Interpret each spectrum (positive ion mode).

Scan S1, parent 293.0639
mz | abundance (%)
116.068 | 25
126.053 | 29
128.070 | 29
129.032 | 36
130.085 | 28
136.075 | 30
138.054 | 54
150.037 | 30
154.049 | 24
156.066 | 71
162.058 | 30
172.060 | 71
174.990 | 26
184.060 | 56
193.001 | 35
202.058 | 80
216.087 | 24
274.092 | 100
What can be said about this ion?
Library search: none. No formula scored well. Low-mass fragments fit 154.049 C7H8NO3+. Elutes at 0.3 min.

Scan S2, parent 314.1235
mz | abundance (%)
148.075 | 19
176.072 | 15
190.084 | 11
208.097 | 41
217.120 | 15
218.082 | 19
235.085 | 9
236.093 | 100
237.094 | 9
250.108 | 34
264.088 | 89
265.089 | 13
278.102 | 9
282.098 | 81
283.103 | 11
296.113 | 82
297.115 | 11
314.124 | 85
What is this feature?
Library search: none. No formula scored well. Elutes at 0.5 min.

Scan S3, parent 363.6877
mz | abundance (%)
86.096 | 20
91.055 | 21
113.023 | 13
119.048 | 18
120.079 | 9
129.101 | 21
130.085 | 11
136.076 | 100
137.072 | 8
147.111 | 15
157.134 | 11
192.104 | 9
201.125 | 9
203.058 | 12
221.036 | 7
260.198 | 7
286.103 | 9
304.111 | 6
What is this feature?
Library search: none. No formula scored well. Low-mass fragments fit 136.076 C8H10NO+, 113.023 C5H5O3+, 86.096 C5H12N+. Often a marker: 136.076 (tyrosine immonium), 86.096 (leucine or isoleucine immonium); isomers are possible. Elutes at 0.9 min.

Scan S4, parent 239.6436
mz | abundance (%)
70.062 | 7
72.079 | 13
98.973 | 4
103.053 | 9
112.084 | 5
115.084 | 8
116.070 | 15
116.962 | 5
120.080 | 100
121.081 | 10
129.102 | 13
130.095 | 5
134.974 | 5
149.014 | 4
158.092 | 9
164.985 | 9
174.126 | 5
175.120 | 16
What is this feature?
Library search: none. No formula scored well. Elutes at 1.5 min.

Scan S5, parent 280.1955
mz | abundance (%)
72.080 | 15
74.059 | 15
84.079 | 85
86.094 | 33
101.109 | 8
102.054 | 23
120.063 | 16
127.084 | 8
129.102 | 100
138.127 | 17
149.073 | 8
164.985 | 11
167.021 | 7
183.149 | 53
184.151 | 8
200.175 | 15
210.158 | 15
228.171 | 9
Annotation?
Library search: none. No formula scored well. Low-mass fragments fit 129.102 C6H13N2O+, 72.080 C4H10N+. Elutes at 1.7 min.

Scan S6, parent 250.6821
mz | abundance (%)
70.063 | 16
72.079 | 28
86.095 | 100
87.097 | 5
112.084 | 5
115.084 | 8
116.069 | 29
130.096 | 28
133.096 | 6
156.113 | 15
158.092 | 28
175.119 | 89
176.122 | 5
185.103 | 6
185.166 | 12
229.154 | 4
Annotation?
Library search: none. No formula scored well. Elutes at 2.5 min.

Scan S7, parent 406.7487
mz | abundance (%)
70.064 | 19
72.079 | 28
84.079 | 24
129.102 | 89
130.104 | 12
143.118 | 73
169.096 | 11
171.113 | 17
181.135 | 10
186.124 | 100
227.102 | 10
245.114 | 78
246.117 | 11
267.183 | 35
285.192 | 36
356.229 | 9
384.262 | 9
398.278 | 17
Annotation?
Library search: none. No formula scored well. Low-mass fragments fit 169.096 C8H13N2O2+, 143.118 C7H15N2O+, 129.102 C6H13N2O+. Elutes at 2.8 min.

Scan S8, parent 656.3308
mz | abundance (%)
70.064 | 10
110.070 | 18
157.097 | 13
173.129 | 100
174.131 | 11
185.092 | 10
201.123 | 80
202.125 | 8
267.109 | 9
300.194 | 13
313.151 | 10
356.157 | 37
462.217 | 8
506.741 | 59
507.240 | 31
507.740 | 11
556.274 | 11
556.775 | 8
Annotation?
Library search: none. No formula scored well. Low-mass fragments fit 157.097 C7H13N2O2+, 110.070 C5H8N3+. Often a marker: 110.070 (histidine immonium); isomers are possible. Elutes at 2.9 min.

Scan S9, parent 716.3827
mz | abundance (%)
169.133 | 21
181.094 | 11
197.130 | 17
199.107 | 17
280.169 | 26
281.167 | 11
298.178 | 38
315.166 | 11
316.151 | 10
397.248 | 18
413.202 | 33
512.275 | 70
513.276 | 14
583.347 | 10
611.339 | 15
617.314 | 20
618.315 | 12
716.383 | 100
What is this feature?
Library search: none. No formula scored well. Low-mass fragments fit 169.133 C9H17N2O+. Elutes at 2.9 min.

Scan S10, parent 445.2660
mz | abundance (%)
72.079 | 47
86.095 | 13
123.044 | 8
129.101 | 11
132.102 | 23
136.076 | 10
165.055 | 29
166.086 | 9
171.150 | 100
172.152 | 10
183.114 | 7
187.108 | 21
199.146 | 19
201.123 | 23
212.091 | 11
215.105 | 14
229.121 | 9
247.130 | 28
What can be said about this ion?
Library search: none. No formula scored well. Low-mass fragments fit 166.086 C9H12NO2+, 132.102 C6H14NO2+, 123.044 C7H7O2+. Elutes at 3.0 min.

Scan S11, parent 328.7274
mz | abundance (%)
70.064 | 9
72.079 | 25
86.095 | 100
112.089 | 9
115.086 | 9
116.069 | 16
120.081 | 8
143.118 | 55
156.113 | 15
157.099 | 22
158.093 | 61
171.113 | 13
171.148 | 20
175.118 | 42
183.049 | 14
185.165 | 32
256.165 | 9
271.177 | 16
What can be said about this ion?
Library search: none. No formula scored well. Low-mass fragments fit 116.069 C5H10NO2+, 115.086 C5H11N2O+, 70.064 C4H8N+. Elutes at 3.0 min.

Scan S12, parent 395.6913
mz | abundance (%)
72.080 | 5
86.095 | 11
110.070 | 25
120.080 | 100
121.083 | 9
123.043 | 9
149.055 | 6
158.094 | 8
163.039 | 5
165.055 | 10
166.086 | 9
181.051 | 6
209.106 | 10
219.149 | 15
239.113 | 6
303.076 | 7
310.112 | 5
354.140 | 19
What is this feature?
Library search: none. No formula scored well. Low-mass fragments fit 166.086 C9H12NO2+, 123.043 C7H7O2+, 120.080 C8H10N+, 110.070 C5H8N3+, 72.080 C4H10N+. Often a marker: 120.080 (phenylalanine immonium), 110.070 (histidine immonium); isomers are possible. Elutes at 3.2 min.

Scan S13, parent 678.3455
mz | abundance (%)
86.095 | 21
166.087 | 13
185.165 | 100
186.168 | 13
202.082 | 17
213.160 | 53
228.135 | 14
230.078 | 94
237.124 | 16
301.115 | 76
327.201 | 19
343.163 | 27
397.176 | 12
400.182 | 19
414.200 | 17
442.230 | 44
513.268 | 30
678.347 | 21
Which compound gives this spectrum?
Ion C31H48N7O10+, likely [M+H]+ of C31H47N7O10; structure open. Confidence 0.93. Elutes at 3.2 min.
Peaks:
- m/z 678.347 precursor
- m/z 414.200 C22H28N3O5+
- m/z 397.176 C22H25N2O5+
- m/z 230.078 C9H8N7O+
- m/z 213.160 C11H21N2O2+

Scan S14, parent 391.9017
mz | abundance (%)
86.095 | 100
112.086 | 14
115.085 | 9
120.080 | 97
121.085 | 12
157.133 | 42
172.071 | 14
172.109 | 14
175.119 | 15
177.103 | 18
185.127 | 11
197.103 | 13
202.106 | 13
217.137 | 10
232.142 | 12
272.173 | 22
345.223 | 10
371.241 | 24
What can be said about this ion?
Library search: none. No formula scored well. Low-mass fragments fit 157.133 C8H17N2O+, 120.080 C8H10N+. Often a marker: 120.080 (phenylalanine immonium); isomers are possible. Elutes at 3.3 min.

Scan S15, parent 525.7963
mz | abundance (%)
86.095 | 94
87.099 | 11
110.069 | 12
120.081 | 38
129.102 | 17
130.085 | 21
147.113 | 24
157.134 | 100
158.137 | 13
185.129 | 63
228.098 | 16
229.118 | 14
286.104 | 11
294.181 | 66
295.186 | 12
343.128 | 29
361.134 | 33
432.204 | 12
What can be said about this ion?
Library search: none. No formula scored well. Low-mass fragments fit 157.134 C8H17N2O+, 129.102 C6H13N2O+, 120.081 C8H10N+, 86.095 C5H12N+. Often a marker: 120.081 (phenylalanine immonium), 86.095 (leucine or isoleucine immonium); isomers are possible. Elutes at 3.3 min.

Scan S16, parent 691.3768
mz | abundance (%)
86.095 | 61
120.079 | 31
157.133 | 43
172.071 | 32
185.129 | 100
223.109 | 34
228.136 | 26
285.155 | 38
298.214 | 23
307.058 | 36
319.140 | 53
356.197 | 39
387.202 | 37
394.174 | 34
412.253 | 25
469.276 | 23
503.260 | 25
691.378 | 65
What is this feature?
Ion C32H51N8O9+, likely [M+H]+ of C32H50N8O9; structure open. Confidence 0.99. Elutes at 3.4 min.
Peaks:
- m/z 691.378 precursor
- m/z 394.174 C22H24N3O4+
- m/z 307.058 C18H11O5+
- m/z 228.136 C13H16N4+•
- m/z 223.109 C14H13N3+•
- m/z 172.071 C6H10N3O3+
- m/z 157.133 C8H17N2O+
- m/z 120.079 C8H10N+

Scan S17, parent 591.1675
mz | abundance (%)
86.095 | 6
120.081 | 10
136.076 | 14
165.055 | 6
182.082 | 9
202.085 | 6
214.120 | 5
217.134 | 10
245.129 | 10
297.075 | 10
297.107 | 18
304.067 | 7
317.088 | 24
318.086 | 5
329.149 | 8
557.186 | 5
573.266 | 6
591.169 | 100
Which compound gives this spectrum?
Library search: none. No formula scored well. Low-mass fragments fit 120.081 C8H10N+. Often a marker: 120.081 (phenylalanine immonium); isomers are possible. Elutes at 3.5 min.

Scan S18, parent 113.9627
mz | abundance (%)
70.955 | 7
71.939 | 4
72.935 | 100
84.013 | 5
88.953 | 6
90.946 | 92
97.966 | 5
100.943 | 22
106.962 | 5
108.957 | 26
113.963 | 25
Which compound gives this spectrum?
Reads as inorganic or metal-containing ion. Confidence 0.80. Elutes at 12.4 min.

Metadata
Source given for the study: food metagenome
Instrument: maXis
Method: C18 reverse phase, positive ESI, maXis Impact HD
Material: particulate matter from fermenting juice
Extract: methanol
Latitude and longitude as deposited: 33.03 N, 116.58 W
Strain: apple variety Newtown Pippen
Time: day 10 of fermentation
Data set: GFOP - Food - Plate1-26;28
